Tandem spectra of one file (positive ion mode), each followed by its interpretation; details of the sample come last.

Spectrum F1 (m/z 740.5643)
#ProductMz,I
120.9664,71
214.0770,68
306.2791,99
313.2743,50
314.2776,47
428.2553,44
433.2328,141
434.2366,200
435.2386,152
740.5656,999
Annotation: Formula: undetermined. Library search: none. The spectrum may be mixed. Eluted at 10.6 min. CE 40.

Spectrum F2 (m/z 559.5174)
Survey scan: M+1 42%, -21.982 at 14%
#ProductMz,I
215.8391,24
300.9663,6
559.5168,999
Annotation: Likely inorganic or metal-containing ion. (p = 0.80). Eluted at 10.6 min. CE 40.

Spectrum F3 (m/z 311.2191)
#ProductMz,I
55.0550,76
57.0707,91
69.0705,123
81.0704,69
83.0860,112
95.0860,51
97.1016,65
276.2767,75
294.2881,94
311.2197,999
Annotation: Ion formula probably C16H32NaO4+. (p = 0.76) The spectrum may be mixed. Eluted at 10.6 min. CE 40.
Annotated peaks: 55.0550 C4H7+; 57.0707 C4H9+; 69.0705 C5H9+; 81.0704 C6H9+; 83.0860 C6H11+; 95.0860 C7H11+; 97.1016 C7H13+; 311.2197 C16H32NaO4+ precursor

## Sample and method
Organism or sample type: Triticum aestivum
Instrument: Thermo Q Exactive HF-X Orbitrap
Strain: Zhengmai 7698
Extract: 80% methanol
Material: grain
Method: positive polarity, C18
Sample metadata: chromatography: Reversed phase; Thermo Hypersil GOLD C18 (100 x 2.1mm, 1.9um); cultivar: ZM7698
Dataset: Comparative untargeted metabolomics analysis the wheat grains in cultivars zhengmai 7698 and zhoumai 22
